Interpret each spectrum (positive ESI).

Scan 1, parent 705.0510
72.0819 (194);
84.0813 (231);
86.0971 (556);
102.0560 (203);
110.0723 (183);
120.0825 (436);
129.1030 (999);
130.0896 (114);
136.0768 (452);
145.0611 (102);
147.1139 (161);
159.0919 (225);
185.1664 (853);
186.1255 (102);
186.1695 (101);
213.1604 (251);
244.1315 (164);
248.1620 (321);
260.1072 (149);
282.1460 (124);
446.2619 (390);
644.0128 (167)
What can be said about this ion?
Small ions: 147.1139 C6H15N2O2+, 145.0611 C5H9N2O3+, 120.0825 C8H10N+, 102.0560 C4H8NO2+, 86.0971 C5H12N+, 84.0813 C5H10N+, 72.0819 C4H10N+. It comes off at 4.0 min.

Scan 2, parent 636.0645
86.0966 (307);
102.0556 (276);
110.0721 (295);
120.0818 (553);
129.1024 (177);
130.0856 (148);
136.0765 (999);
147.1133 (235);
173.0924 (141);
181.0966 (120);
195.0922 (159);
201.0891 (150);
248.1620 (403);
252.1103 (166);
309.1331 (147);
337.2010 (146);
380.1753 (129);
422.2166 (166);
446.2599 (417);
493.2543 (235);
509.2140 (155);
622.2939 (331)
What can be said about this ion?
Small ions: 147.1133 C6H15N2O2+, 120.0818 C8H10N+, 102.0556 C4H8NO2+, 86.0966 C5H12N+. It comes off at 4.0 min.

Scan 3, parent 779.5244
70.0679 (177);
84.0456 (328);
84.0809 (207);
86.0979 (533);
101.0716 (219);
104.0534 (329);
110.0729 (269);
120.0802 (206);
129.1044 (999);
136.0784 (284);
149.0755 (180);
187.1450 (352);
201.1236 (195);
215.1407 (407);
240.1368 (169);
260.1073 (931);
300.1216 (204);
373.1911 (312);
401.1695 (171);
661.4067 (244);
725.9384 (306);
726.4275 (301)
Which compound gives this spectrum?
Small ions: 101.0716 C4H9N2O+, 86.0979 C5H12N+, 84.0809 C5H10N+, 84.0456 C4H6NO+. It comes off at 3.9 min.

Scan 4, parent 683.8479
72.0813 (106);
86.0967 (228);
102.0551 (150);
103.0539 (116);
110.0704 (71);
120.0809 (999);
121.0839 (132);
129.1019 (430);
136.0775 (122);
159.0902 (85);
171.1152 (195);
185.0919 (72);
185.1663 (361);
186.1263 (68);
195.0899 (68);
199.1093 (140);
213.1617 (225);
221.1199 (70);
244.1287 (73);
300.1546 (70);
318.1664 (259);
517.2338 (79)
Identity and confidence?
Small ions: 136.0775 C8H10NO+, 120.0809 C8H10N+, 102.0551 C4H8NO2+, 86.0967 C5H12N+, 72.0813 C4H10N+. It comes off at 4.1 min.

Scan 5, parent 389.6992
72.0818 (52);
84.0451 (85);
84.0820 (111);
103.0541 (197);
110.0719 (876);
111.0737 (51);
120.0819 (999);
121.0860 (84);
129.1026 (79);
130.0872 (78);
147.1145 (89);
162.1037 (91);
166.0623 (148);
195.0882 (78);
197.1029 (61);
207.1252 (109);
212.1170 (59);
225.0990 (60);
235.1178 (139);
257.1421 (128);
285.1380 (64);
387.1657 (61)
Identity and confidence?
Small ions: 120.0819 C8H10N+, 84.0820 C5H10N+, 84.0451 C4H6NO+, 72.0818 C4H10N+. It comes off at 3.0 min.

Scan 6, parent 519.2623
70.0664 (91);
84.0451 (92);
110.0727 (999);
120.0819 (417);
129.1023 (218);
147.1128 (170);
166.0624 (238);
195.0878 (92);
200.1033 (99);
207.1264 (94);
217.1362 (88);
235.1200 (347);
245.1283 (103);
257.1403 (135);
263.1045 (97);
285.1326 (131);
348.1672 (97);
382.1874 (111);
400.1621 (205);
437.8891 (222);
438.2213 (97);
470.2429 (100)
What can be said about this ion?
Small ions: 120.0819 C8H10N+, 84.0451 C4H6NO+, 70.0664 C4H8N+. It comes off at 3.0 min.

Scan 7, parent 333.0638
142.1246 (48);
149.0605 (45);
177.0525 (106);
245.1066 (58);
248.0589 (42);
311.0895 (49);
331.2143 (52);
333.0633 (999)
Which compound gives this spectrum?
[M+Na]+ of C12H14N4O4S; probably Sulfadimethoxine, COc1cc(NS(=O)(=O)c2ccc(N)cc2)nc(OC)n1 or a near isomer. Likely class: Benzene and substituted derivatives. This scan alone may not settle the call. (p = 0.70). It comes off at 3.9 min.
Ranked candidates for C12H14N4O4S [M+Na]+: Sulfadimethoxine, COc1cc(NS(=O)(=O)c2ccc(N)cc2)nc(OC)n1 0.29; sulphamoprine, COc1cc(OC)nc(NS(=O)(=O)c2ccc(N)cc2)n1 0.03; other 0.68
Annotated peaks: m/z 333.0633 C12H14N4NaO4S+ precursor; m/z 248.0589 C7H12N4O4S+•; m/z 245.1066 C12H13N4O2+; m/z 149.0605 C9H9O2+

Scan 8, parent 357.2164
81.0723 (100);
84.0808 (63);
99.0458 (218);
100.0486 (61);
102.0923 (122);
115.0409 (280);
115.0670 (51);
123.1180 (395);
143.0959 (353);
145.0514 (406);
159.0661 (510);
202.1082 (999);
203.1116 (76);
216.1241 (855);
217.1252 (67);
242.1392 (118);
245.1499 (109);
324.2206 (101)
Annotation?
Probably not a sample metabolite as such: magnesium adduct ion, MgC17H34N2O2Cl+. (p = 0.51). It comes off at 3.5 min.

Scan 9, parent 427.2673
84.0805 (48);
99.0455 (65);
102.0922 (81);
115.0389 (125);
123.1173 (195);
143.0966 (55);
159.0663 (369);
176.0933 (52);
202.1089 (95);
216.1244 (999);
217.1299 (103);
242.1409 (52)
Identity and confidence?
Small ions: 123.1173 C9H15+, 99.0455 C5H7O2+. It comes off at 3.4 min.

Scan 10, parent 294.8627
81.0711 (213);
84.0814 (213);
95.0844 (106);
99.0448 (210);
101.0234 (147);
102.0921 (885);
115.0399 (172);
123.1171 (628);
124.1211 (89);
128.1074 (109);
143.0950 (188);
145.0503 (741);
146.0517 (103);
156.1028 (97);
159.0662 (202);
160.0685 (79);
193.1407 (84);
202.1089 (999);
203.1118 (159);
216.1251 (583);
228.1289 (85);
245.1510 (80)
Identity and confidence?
Small ions: 84.0814 C5H10N+, 81.0711 C6H9+. It comes off at 3.1 min.

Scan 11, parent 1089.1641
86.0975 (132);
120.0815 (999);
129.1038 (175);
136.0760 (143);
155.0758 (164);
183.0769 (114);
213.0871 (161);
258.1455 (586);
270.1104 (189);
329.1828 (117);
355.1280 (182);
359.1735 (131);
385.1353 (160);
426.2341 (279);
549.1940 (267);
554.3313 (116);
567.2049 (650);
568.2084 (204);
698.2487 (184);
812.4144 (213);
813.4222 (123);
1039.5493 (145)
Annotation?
Small ions: 129.1038 C6H13N2O+, 120.0815 C8H10N+, 86.0975 C5H12N+. It comes off at 5.0 min.

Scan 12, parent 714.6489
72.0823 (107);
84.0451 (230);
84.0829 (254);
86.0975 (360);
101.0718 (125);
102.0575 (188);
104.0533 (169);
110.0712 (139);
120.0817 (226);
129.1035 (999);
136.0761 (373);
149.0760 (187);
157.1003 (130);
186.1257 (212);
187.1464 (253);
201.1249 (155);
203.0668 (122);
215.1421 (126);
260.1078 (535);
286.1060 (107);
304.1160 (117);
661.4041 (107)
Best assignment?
Small ions: 129.1035 C6H13N2O+, 120.0817 C8H10N+, 101.0718 C4H9N2O+, 86.0975 C5H12N+, 84.0451 C4H6NO+, 72.0823 C4H10N+. It comes off at 3.9 min.

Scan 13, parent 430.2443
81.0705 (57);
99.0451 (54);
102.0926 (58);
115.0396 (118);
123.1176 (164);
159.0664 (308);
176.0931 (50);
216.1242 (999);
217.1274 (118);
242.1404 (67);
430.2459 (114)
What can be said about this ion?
Likely COC(=O)CCC(=O)OCCN1C(C)(C)CC(OC(=O)CCC(=O)OC)CC1(C)C (C21H35NO8, [M+H]+). Likely class: Carboxylic acids and derivatives. (p = 0.78). It comes off at 3.4 min.
Ranked candidates for C21H35NO8 [M+H]+: COC(=O)CCC(=O)OCCN1C(C)(C)CC(OC(=O)CCC(=O)OC)CC1(C)C 0.78; other 0.22
Annotated peaks: m/z 430.2459 C21H36NO8+ precursor; m/z 242.1404 C12H20NO4+; m/z 216.1242 C10H18NO4+; m/z 176.0931 C7H14NO4+; m/z 159.0664 C7H11O4+ (*CCOC(=O)CCC(=O)OC); m/z 123.1176 C9H15+; m/z 115.0396 C5H7O3+ (*C(=O)CCC(=O)OC); m/z 102.0926 C5H12NO+; m/z 99.0451 C5H7O2+; m/z 81.0705 C6H9+

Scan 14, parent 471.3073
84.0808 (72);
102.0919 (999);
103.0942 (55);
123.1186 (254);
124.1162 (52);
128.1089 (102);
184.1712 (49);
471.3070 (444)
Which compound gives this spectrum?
Likely formula C24H42N2O7 ([M+H]+, ion C24H43N2O7+). (p = 0.80). It comes off at 4.7 min.
Annotated peaks: m/z 471.3070 C24H43N2O7+ precursor; m/z 184.1712 C11H22NO+; m/z 128.1089 C7H14NO+; m/z 123.1186 C9H15+; m/z 102.0919 C5H12NO+; m/z 84.0808 C5H10N+

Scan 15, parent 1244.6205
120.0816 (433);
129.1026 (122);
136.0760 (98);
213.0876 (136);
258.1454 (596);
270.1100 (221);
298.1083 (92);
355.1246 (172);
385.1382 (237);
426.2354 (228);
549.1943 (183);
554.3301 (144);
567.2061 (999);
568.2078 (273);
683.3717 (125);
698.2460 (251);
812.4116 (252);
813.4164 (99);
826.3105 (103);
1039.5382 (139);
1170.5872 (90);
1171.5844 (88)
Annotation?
Small ions: 120.0816 C8H10N+. It comes off at 5.0 min.

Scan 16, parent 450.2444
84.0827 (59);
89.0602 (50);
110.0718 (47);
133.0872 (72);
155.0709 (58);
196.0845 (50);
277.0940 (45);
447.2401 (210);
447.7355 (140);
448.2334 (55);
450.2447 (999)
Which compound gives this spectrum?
Small ions: 133.0872 C6H13O3+, 110.0718 C5H8N3+, 89.0602 C4H9O2+. It comes off at 3.8 min.

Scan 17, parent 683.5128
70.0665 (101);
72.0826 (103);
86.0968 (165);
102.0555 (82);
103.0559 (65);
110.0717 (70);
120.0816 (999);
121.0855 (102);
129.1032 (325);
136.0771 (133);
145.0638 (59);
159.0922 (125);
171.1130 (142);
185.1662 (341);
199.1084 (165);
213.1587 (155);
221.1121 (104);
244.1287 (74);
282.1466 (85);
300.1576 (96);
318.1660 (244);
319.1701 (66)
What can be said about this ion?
Small ions: 159.0922 C10H11N2+, 136.0771 C8H10NO+, 120.0816 C8H10N+, 110.0717 C5H8N3+, 103.0559 C8H7+, 102.0555 C4H8NO2+, 86.0968 C5H12N+, 70.0665 C4H8N+. It comes off at 4.1 min.

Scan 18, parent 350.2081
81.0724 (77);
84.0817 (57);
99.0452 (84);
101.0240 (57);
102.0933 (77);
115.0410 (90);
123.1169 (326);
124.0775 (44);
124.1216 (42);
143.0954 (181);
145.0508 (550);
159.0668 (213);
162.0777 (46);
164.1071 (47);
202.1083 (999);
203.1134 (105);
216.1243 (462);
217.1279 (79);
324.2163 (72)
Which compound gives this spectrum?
Likely formula C18H27N3O4 ([M+H]+, ion C18H28N3O4+). This scan alone may not settle the call. (p = 0.75). It comes off at 3.2 min.
Ranked candidates for C18H27N3O4 [M+H]+: Leu-Ala-Phe, CC(C)CC(N)C(=O)NC(C)C(=O)NC(Cc1ccccc1)C(=O)O 0.06; Phe-Ala-Ile, CCC(C)C(NC(=O)C(C)NC(=O)C(N)Cc1ccccc1)C(=O)O 0.06; Phe-Ile-Ala, CCC(C)C(NC(=O)C(N)Cc1ccccc1)C(=O)NC(C)C(=O)O 0.04; Ala-Phe-Leu, CC(C)CC(NC(=O)C(Cc1ccccc1)NC(=O)C(C)N)C(=O)O 0.04; Phe-Leu-Ala, CC(C)CC(NC(=O)C(N)Cc1ccccc1)C(=O)NC(C)C(=O)O 0.04; other 0.76
Annotated peaks: m/z 216.1243 C10H18NO4+; m/z 202.1083 C9H16NO4+; m/z 164.1071 C10H14NO+; m/z 162.0777 C6H12NO4+; m/z 159.0668 C7H11O4+; m/z 145.0508 C6H9O4+; m/z 124.0775 C7H10NO+; m/z 123.1169 C9H15+; m/z 101.0240 C4H5O3+; m/z 99.0452 C5H7O2+; m/z 84.0817 C5H10N+

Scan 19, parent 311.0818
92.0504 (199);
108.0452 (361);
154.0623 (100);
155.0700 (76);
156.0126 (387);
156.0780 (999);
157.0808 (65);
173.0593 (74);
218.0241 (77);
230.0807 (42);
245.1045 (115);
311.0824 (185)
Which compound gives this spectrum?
Likely Sulfadimethoxine, COc1cc(NS(=O)(=O)c2ccc(N)cc2)nc(OC)n1 (C12H14N4O4S, [M+H]+). Likely class: Benzene and substituted derivatives. (p = 0.79). It comes off at 3.8 min.
Ranked candidates for C12H14N4O4S [M+H]+: Sulfadimethoxine, COc1cc(NS(=O)(=O)c2ccc(N)cc2)nc(OC)n1 0.79; sulphamoprine, COc1cc(OC)nc(NS(=O)(=O)c2ccc(N)cc2)n1 0.09; Sulfadoxine, COc1ncnc(NS(=O)(=O)c2ccc(N)cc2)c1OC 0.05; other 0.07
Annotated peaks: m/z 311.0824 C12H15N4O4S+ precursor; m/z 245.1045 C12H13N4O2+; m/z 218.0241 C6H8N3O4S+ (*S(=O)(=O)Nc1cc(OC)nc(OC)n1); m/z 156.0780 C6H10N3O2+ (*Nc1cc(OC)nc(OC)n1); m/z 156.0126 C6H6NO2S+ (*S(=O)(=O)c1ccc(N)cc1); m/z 154.0623 C6H8N3O2+ (*Nc1cc(OC)nc(OC)n1); m/z 108.0452 C6H6NO+; m/z 92.0504 C6H6N+ (*c1ccc(N)cc1)

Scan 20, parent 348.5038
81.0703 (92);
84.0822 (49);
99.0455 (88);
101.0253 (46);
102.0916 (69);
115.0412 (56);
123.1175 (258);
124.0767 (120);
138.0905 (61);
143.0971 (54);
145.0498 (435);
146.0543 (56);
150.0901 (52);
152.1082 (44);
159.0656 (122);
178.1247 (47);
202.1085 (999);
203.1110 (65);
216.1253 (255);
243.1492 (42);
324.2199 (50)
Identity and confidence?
Small ions: 123.1175 C9H15+, 99.0455 C5H7O2+, 81.0703 C6H9+. It comes off at 3.2 min.

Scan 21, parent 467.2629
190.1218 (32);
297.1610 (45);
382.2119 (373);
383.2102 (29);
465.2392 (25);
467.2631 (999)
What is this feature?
Tentative composition C24H36N4NaO4+. (p = 0.56). It comes off at 3.3 min.
Ranked candidates for C24H36N4O4 [M+Na]+: CCCNC(=O)N(C)CC1Oc2ncc(C3=CCCC3)cc2C(=O)N(C(C)CO)CC1C 0.07; CC(C)NC(=O)N1CCC(CC(=O)O)C(CCN2CC3CC(C2)c2cccc(=O)n2C3)C1 0.04; other 0.89
Annotated peaks: m/z 467.2631 C24H36N4NaO4+ precursor; m/z 382.2119 C20H29N3NaO3+; m/z 190.1218 C10H17NNaO+

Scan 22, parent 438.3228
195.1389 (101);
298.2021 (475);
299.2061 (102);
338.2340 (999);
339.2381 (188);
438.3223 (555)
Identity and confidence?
Formula candidates: C25H44NO5+ 0.77. Under C25H44NO5+: main product ions: 338.2340 C19H32NO4+, 298.2021 C16H28NO4+, 195.1389 C12H19O2+. It comes off at 4.6 min.

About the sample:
Organism: Mus musculus
Acquired on: impact
Study design: Untargeted metabolomics of mouse reproductive tract tissue after vaginal colonization with GBS, Candida or Trichomonas. Tissues sampled are vagina, cervix and uterus at different days post colonization.
Preparation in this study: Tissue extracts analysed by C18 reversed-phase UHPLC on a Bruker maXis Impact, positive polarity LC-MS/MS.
Treatment: Trichomonas colonization
Material: cervix
Method: C18 RP-UHPLC positive maXis Impact
Tags: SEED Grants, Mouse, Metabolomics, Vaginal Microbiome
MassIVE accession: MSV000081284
